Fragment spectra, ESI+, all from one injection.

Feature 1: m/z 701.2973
> mz=313.2732 int=1
> mz=523.1813 int=2
> mz=541.1858 int=4 C31H26N4NaO4+
> mz=542.1974 int=1
> mz=555.1957 int=1
> mz=556.2115 int=8
> mz=557.2144 int=4
> mz=558.2314 int=1 C36H32NO5+
> mz=573.2563 int=1
> mz=573.4915 int=1
> mz=575.5052 int=4
> mz=576.5130 int=1
> mz=577.5269 int=1
> mz=578.5156 int=1
> mz=601.5172 int=1
> mz=603.5376 int=1
> mz=613.2478 int=2
> mz=614.2327 int=1 C37H32N3O6+ loss of C2H10NNaO
> mz=624.2239 int=1
> mz=625.2472 int=1
> mz=655.2547 int=2 C37H36N4NaO6+ loss of C2H6O
> mz=656.2652 int=12
> mz=657.1895 int=1
> mz=657.2678 int=13 C37H38N4NaO6+ loss of C2H4O
> mz=658.2750 int=4 C37H39N4NaO6+•
> mz=659.2773 int=1
> mz=699.4853 int=2
> mz=701.2971 int=100 C39H42N4NaO7+ (precursor)
Call: Best ion formula, uncertain: C39H42N4NaO7+. Likely class: Tetrapyrroles and derivatives. This ion alone may not settle the call. Estimated probability 0.69. Retention time: 565 s.

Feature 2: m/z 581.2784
> mz=119.0866 int=1 C9H11+
> mz=133.1012 int=1 C10H13+
> mz=135.1210 int=1
> mz=145.1040 int=2
> mz=169.1031 int=2
> mz=183.1188 int=1
> mz=185.1320 int=1
> mz=196.1262 int=1 C15H16+•
> mz=437.1979 int=1 C27H25N4O2+
> mz=463.2524 int=4
> mz=464.2528 int=1
> mz=491.2430 int=4 C28H33N3O5+•
> mz=509.2914 int=2 C32H37N4O2+ loss of C2O3
> mz=510.3047 int=1
> mz=517.2264 int=3 C32H29N4O3+ loss of C2H8O2
> mz=518.2298 int=2
> mz=525.2529 int=4 C31H33N4O4+ loss of C3H4O
> mz=526.2529 int=2
> mz=535.2729 int=2 C33H35N4O3+ loss of CH2O2
> mz=537.2906 int=1 C33H37N4O3+ loss of CO2
> mz=553.2847 int=13 C33H37N4O4+ loss of CO
> mz=554.2845 int=5
> mz=555.2928 int=1
> mz=563.2658 int=11 C34H35N4O4+ loss of H2O
> mz=564.2676 int=4
> mz=565.2716 int=1
> mz=579.3516 int=2
> mz=581.2783 int=100 C34H37N4O5+ (precursor)
Call: C34H37N4O5+; most likely C34H36N4O5 as [M+H]+. No structure assigned. Estimated probability 0.78. Retention time: 537 s.
Chance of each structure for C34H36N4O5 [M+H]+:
  0.04 C=CC1=C(C)c2cc3nc(c4c5[nH]c(cc6[nH]c(cc1n2)C(C)C6CC)c(C)c5C(=O)OC4=O)C(CCC(=O)OC)C3C
  0.04 CCC1=C(C=O)c2cc3[nH]c(c(C)c4nc(c5c6[nH]c(cc1n2)c(C)c6C(O)=C5)C(CCC(=O)O)C4C)c(C)c3C(C)O
  0.04 C=Cc1c2[nH]c(c1C)C=C1NC(=C3CC(=O)OC(=O)c4c3[nH]c(c4C)C=c3[nH]c(c(C)c3CC)=C2)C(CCC(=O)O)C1C
  0.88 other

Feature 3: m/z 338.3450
> mz=69.0711 int=24 C5H9+
> mz=83.0876 int=54
> mz=93.0711 int=30 C7H9+
> mz=95.0875 int=51
> mz=97.0667 int=43
> mz=97.1020 int=79 C7H13+
> mz=100.0770 int=47 C5H10NO+
> mz=107.0865 int=53 C8H11+
> mz=109.1026 int=42 C8H13+
> mz=111.0817 int=47 C7H11O+
> mz=111.1185 int=35
> mz=114.0928 int=71 C6H12NO+
> mz=121.1025 int=59 C9H13+
> mz=123.1177 int=21 C9H15+
> mz=125.0972 int=29 C8H13O+
> mz=128.1089 int=42
> mz=135.1184 int=79
> mz=139.1144 int=30
> mz=142.1236 int=22 C8H16NO+
> mz=149.1344 int=64
> mz=153.1288 int=21 C10H17O+
> mz=156.1394 int=25 C9H18NO+
> mz=163.1492 int=33 C12H19+
> mz=177.1669 int=21
> mz=296.3353 int=25
> mz=303.3080 int=43
> mz=321.3176 int=43 C22H41O+ loss of NH3
> mz=338.3456 int=100 C22H44NO+ (precursor)
Call: A weak lead: FA 22:1 amide, C22H43NO, [M+H]+. Estimated probability 0.50. Retention time: 584 s.

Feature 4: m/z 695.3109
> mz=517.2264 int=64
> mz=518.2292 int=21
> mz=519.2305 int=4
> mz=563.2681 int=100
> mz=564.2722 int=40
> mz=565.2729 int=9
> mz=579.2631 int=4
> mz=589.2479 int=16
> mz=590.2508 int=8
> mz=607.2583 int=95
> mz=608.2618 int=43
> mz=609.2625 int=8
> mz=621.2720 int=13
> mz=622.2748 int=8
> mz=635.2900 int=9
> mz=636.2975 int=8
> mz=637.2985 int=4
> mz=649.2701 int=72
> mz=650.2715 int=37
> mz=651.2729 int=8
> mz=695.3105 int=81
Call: Precursor loses C2H6O to 649.2701, C5H8O4 to 563.2681. No formula scored well. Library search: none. Retention time: 573 s.

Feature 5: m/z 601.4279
> mz=119.0866 int=10 C9H11+
> mz=133.1019 int=10 C10H13+
> mz=137.0969 int=7 C9H13O+
> mz=145.1021 int=14 C11H13+
> mz=147.0818 int=10 C10H11O+
> mz=151.0759 int=10 C9H11O2+
> mz=157.1027 int=9 C12H13+
> mz=159.1175 int=11 C12H15+
> mz=163.1133 int=9 C11H15O+
> mz=165.0925 int=53 C10H13O2+
> mz=181.1228 int=12 C11H17O2+
> mz=187.1481 int=8 C14H19+
> mz=197.1329 int=8 C15H17+
> mz=203.1445 int=27 C14H19O+
> mz=221.1550 int=100 C14H21O2+
> mz=222.1595 int=16
> mz=247.1700 int=10 C16H23O2+
> mz=287.2033 int=12 C19H27O2+
> mz=299.2018 int=11 C20H27O2+
> mz=313.2187 int=7 C21H29O2+
> mz=325.2213 int=7
> mz=340.2412 int=18 C23H32O2+•
> mz=352.2418 int=14 C24H32O2+•
> mz=440.2956 int=14 C28H40O4+•
> mz=520.3588 int=8
> mz=521.3641 int=7 C34H49O4+ loss of C6H8
> mz=583.4171 int=7 C40H55O3+ loss of H2O
> mz=601.4279 int=10 C40H57O4+ (precursor)
Call: Best ion formula, uncertain: C40H57O4+. Estimated probability 0.79. Retention time: 557 s.

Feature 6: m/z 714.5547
> mz=233.2280 int=4 C17H29+
> mz=245.2289 int=4 C18H29+
> mz=250.2543 int=11 C17H32N+
> mz=262.2548 int=100 C18H32N+
> mz=263.2583 int=17
> mz=272.2601 int=7 C16H34NO2+
> mz=280.2657 int=15 C18H34NO+
> mz=504.4796 int=6 C33H62NO2+
> mz=516.4800 int=25 C34H62NO2+
> mz=517.4839 int=10
> mz=518.4938 int=7 C34H64NO2+
> mz=534.4908 int=21 C34H64NO3+
> mz=535.4946 int=9
> mz=696.5420 int=8 C40H74NO8+ loss of H2O
> mz=697.5456 int=4
Call: A weak lead: HexCer 34:2;O3, C40H75NO9, [M+H]+. Estimated probability 0.53. Retention time: 596 s.

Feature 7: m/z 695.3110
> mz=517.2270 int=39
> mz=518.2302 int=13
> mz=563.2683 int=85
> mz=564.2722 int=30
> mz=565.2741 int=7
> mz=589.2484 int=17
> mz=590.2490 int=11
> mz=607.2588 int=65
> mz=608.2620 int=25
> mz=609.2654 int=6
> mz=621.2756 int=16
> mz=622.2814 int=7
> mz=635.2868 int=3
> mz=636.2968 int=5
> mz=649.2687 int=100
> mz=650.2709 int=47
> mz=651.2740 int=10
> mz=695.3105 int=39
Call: Precursor loses C2H6O to 649.2687, C5H8O4 to 563.2683. No formula scored well. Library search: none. Retention time: 571 s.

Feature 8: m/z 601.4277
> mz=119.0873 int=10
> mz=121.1015 int=9 C9H13+
> mz=133.1027 int=13 C10H13+
> mz=137.0964 int=7 C9H13O+
> mz=145.1027 int=15 C11H13+
> mz=147.0822 int=13
> mz=151.0771 int=7
> mz=157.1027 int=9 C12H13+
> mz=159.1189 int=9
> mz=163.1132 int=10 C11H15O+
> mz=165.0928 int=60
> mz=171.1189 int=10
> mz=181.1243 int=9
> mz=185.1331 int=7 C14H17+
> mz=203.1437 int=25 C14H19O+
> mz=207.1398 int=9 C13H19O2+
> mz=221.1555 int=100 C14H21O2+
> mz=222.1579 int=18
> mz=287.2019 int=14 C19H27O2+
> mz=299.1990 int=8
> mz=325.2207 int=8
> mz=340.2425 int=14 C23H32O2+•
> mz=352.2429 int=15 C24H32O2+•
> mz=440.2929 int=7
> mz=520.3583 int=7
> mz=521.3591 int=7
> mz=583.4194 int=8 C40H55O3+ loss of H2O
> mz=601.4266 int=11 C40H57O4+ (precursor)
Call: Best ion formula, uncertain: C40H57O4+. Estimated probability 0.79. Retention time: 549 s.

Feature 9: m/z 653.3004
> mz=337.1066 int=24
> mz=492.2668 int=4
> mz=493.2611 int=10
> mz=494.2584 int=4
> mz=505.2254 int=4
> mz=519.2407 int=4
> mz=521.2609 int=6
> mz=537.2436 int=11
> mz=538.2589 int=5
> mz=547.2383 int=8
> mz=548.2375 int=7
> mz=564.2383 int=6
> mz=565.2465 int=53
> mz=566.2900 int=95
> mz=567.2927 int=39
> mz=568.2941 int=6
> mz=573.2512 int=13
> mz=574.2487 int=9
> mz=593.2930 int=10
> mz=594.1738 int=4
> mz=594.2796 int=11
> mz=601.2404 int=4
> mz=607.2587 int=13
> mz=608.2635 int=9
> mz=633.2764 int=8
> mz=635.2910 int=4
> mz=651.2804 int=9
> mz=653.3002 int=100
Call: Best ion formula, uncertain: C37H41N4O7+. Retention time: 543 s.

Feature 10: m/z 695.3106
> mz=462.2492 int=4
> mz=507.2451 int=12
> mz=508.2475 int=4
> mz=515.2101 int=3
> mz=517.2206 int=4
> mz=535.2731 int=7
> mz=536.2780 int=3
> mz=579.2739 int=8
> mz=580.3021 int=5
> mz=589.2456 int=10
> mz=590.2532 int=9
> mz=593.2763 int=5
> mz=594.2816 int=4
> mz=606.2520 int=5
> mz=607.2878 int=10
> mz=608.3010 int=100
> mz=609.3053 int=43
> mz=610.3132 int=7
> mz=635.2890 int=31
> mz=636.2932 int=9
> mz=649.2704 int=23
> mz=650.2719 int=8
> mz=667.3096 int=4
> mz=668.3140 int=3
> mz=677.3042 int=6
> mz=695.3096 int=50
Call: Precursor loses C2H6O to 649.2704, C2H4O2 to 635.2890. No formula scored well. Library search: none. Retention time: 562 s.

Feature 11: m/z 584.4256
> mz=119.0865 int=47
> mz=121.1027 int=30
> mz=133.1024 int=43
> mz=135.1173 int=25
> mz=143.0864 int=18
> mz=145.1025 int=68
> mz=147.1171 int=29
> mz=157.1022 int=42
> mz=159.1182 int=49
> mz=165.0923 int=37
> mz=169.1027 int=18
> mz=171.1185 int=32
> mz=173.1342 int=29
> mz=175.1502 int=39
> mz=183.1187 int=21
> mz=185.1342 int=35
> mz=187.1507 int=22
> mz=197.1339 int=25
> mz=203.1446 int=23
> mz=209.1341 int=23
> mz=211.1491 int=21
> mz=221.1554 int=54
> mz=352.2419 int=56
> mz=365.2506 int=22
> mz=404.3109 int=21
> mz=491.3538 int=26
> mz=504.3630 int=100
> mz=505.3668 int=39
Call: Low-mass fragments fit 173.1342 C13H17+, 171.1185 C13H15+, 169.1027 C13H13+, 159.1182 C12H15+, 157.1022 C12H13+, 147.1171 C11H15+, 145.1025 C11H13+, 143.0864 C11H11+, 135.1173 C10H15+, 133.1024 C10H13+, 119.0865 C9H11+. No formula scored well. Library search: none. Retention time: 567 s.

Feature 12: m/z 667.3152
> mz=465.2313 int=15
> mz=466.2353 int=4
> mz=479.2488 int=5
> mz=480.2539 int=19
> mz=481.2579 int=5
> mz=503.2526 int=14
> mz=504.2430 int=4
> mz=549.2887 int=46
> mz=550.2939 int=11
> mz=565.2827 int=4 C34H37N4O4+
> mz=575.2710 int=7 C35H35N4O4+ loss of C3H8O3
> mz=576.2761 int=5
> mz=580.3114 int=4
> mz=593.2807 int=93 C35H37N4O5+ loss of C3H6O2
> mz=594.2821 int=37
> mz=595.2744 int=4
> mz=607.2918 int=7 C36H39N4O5+ loss of C2H4O2
> mz=608.3005 int=31
> mz=609.3020 int=15
> mz=635.2863 int=44 C37H39N4O6+ loss of CH4O
> mz=636.2884 int=21
> mz=664.3616 int=3
> mz=665.3497 int=4
> mz=667.3143 int=100 C38H43N4O7+ (precursor)
Call: C38H43N4O7+; most likely C38H42N4O7 as [M+H]+. No structure assigned. Estimated probability 0.86. Retention time: 594 s.
Chance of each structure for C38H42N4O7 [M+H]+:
  0.23 COC(=O)CCC1=C(C)c2cc3[nH]c(cc4nc(cc5[nH]c(cc1n2)c(C)c5CCC(=O)OC)C(CCC(=O)OC)=C4C)c(C)c3C(C)=O
  0.05 C=Cc1c2[nH]c(c1C)C=C1N=C(C(=C(O)C(=O)OC)C3=NC(=CC4=NC(=C2)C(C)=C4CC)C(C)=C3C(=O)OC)C(CCC(=O)OCC)C1C
  0.04 CCC1=C(C)C2=NC1=CC1=C(C)C3=C(O)C(C)(C(=O)OC)C(=C4NC(=CC5=NC(=C2)C(CC(=O)OC)=C5C)C(C)C4CCC(=O)OC)C3=N1
  0.68 other

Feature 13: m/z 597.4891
> mz=81.0703 int=12 C6H9+
> mz=91.0571 int=5
> mz=93.0712 int=13 C7H9+
> mz=95.0869 int=18 C7H11+
> mz=107.0856 int=13 C8H11+
> mz=109.1011 int=19 C8H13+
> mz=117.0692 int=6
> mz=119.0860 int=13 C9H11+
> mz=121.1023 int=21 C9H13+
> mz=123.1183 int=12 C9H15+
> mz=133.1030 int=15
> mz=135.1169 int=26 C10H15+
> mz=137.1331 int=7 C10H17+
> mz=145.1016 int=9 C11H13+
> mz=147.1178 int=10 C11H15+
> mz=149.1324 int=11 C11H17+
> mz=159.1172 int=6 C12H15+
> mz=161.1339 int=8 C12H17+
> mz=163.1483 int=10 C12H19+
> mz=173.1353 int=14
> mz=175.1500 int=12
> mz=195.1197 int=6
> mz=261.2223 int=13 C18H29O+
> mz=263.2389 int=16 C18H31O+
> mz=534.2624 int=5
> mz=594.2767 int=21
> mz=595.4771 int=36
> mz=597.4898 int=100 C39H65O4+ (precursor)
Call: The ion is C39H65O4+. Likely class: Glycerolipids. Estimated probability 0.99. Retention time: 613 s.

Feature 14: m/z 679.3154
> mz=473.2000 int=4
> mz=487.2162 int=5
> mz=517.2237 int=4
> mz=563.2667 int=3
> mz=573.2527 int=100 C35H33N4O4+
> mz=574.2548 int=39
> mz=575.2586 int=10
> mz=601.2466 int=21 C36H33N4O5+ loss of C3H10O2
> mz=602.2498 int=8
> mz=633.2742 int=81 C37H37N4O6+ loss of C2H6O
> mz=634.2771 int=36
> mz=635.2800 int=7
> mz=679.3138 int=11 C39H43N4O7+ (precursor)
Call: Best ion formula, uncertain: C39H43N4O7+. Likely class: Tetrapyrroles and derivatives. Estimated probability 0.70. Retention time: 567 s.

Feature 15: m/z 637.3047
> mz=465.2303 int=15
> mz=479.2436 int=3
> mz=480.2526 int=16
> mz=481.2635 int=8
> mz=503.2514 int=7
> mz=504.2468 int=5 C36H30N3+
> mz=521.2543 int=12
> mz=537.2448 int=4
> mz=547.2829 int=3
> mz=559.2700 int=9
> mz=565.1804 int=6
> mz=565.2484 int=100 C33H33N4O5+ loss of C4H8O
> mz=566.2479 int=38 C37H32N3O3+ loss of H9NO3
> mz=567.2476 int=6
> mz=575.2732 int=4
> mz=577.2836 int=8 C35H37N4O4+ loss of C2H4O2
> mz=579.2589 int=3
> mz=579.2955 int=4 C35H39N4O4+ loss of C2H2O2
> mz=580.2730 int=30 C36H38NO6+ loss of CH3N3
> mz=581.2753 int=12
> mz=607.2557 int=19 C35H35N4O6+ loss of C2H6
> mz=608.2593 int=3
> mz=619.2958 int=14 C37H39N4O5+ loss of H2O
> mz=620.2990 int=9
> mz=635.2860 int=13
> mz=637.3043 int=83 C37H41N4O6+ (precursor)
Call: Best ion formula, uncertain: C37H41N4O6+. A better scan would help confirm this. Estimated probability 0.89. Retention time: 538 s.

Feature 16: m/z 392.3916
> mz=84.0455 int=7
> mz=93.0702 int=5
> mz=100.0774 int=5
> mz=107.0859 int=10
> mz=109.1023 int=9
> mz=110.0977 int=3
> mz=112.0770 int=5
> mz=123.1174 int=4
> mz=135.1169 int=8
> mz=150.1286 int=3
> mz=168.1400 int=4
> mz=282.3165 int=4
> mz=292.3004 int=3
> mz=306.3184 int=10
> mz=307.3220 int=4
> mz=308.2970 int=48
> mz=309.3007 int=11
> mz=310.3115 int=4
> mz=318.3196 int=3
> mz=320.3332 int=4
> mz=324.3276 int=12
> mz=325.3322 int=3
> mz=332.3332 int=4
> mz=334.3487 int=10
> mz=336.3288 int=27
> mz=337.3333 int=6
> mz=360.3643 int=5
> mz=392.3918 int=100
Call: Precursor loses C4H8 to 336.3288. Candidate ion formulas, none certain: C26H50NO+ (87% of fragment height). Top candidate: [M+H]+ of C26H49NO. If C26H50NO+: fragment formulas: 360.3643 C25H46N+, 336.3288 C22H42NO+, 334.3487 C23H44N+, 332.3332 C23H42N+, 324.3276 C21H42NO+, 320.3332 C22H42N+, 310.3115 C20H40NO+, 308.2970 C20H38NO+, 306.3184 C21H40N+, 292.3004 C20H38N+, 282.3165 C19H40N+, 168.1400 C10H18NO+, 150.1286 C10H16N+, 135.1169 C10H15+, 123.1174 C9H15+, 112.0770 C6H10NO+, 110.0977 C7H12N+, 109.1023 C8H13+, 107.0859 C8H11+, 93.0702 C7H9+, 84.0455 C4H6NO+. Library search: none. Retention time: 606 s.

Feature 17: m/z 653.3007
> mz=337.1089 int=11
> mz=493.2632 int=12
> mz=494.2647 int=6 C28H36N3O5+
> mz=537.2502 int=7 C32H33N4O4+
> mz=538.2527 int=6 C36H32N3O2+
> mz=547.2383 int=12 C33H31N4O4+
> mz=548.2433 int=8
> mz=551.2645 int=6
> mz=552.2761 int=3
> mz=564.2442 int=5
> mz=565.2816 int=11 C34H37N4O4+ loss of C3H4O3
> mz=566.2922 int=100 C36H40NO5+ loss of CHN3O2
> mz=567.2942 int=39
> mz=568.3029 int=7
> mz=573.2554 int=8 C35H33N4O4+ loss of C2H8O3
> mz=574.2543 int=5 C32H36N3O7+ loss of C5H5N
> mz=593.2770 int=12 C35H37N4O5+ loss of C2H4O2
> mz=594.1722 int=3
> mz=594.2797 int=4
> mz=607.2595 int=17 C35H35N4O6+ loss of C2H6O
> mz=608.2585 int=6
> mz=621.2855 int=3
> mz=633.2701 int=5
> mz=635.2859 int=5 C37H39N4O6+ loss of H2O
> mz=636.2927 int=4
> mz=651.2791 int=4
> mz=653.3000 int=94 C37H41N4O7+ (precursor)
Call: Best ion formula, uncertain: C37H41N4O7+. Estimated probability 0.69. Retention time: 541 s.

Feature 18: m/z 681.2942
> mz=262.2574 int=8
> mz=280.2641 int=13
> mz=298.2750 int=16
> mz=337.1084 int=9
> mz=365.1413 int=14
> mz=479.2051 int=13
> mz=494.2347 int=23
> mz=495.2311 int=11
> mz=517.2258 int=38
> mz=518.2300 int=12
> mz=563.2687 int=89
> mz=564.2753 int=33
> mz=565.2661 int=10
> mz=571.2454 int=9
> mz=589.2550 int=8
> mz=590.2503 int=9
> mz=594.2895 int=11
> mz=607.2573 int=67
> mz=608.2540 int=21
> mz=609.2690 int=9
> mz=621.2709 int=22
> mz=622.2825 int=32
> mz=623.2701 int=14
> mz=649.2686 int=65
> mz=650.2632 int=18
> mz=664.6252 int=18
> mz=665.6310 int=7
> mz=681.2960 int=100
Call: Precursor loses CH4O to 649.2686, C2H4O2 to 621.2709. No formula scored well. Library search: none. Retention time: 558 s.

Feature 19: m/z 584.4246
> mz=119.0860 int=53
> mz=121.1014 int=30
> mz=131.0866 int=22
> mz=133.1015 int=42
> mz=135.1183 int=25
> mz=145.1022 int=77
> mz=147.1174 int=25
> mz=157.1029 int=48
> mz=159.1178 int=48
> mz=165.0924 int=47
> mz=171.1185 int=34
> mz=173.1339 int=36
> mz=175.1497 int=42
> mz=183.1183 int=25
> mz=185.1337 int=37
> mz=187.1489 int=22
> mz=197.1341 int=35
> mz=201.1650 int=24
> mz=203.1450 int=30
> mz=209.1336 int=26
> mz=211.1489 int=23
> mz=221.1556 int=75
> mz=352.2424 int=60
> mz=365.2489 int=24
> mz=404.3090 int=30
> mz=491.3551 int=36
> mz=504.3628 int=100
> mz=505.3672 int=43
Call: Low-mass fragments fit 173.1339 C13H17+, 171.1185 C13H15+, 159.1178 C12H15+, 147.1174 C11H15+, 145.1022 C11H13+, 135.1183 C10H15+, 133.1015 C10H13+, 131.0866 C10H11+, 121.1014 C9H13+, 119.0860 C9H11+. Candidate ion formulas, none certain: C36H59NO3P+ (100% of fragment height). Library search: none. Retention time: 565 s.

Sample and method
Source given for the study: food metagenome
Instrument: maXis
Method: dilution 1x
Material: thyme
Project: GFOP - subsets - Qemistree
Repository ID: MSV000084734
